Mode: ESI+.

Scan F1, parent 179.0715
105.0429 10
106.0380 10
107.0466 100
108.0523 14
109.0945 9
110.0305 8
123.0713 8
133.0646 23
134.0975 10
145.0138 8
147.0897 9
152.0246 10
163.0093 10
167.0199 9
No annotation. It comes off at 5.3 min.

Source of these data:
Source: Homo sapiens
MS platform: maXis
Study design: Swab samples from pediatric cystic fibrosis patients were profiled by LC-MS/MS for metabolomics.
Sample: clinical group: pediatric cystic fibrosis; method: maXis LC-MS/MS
Project: Pediatric CF samples
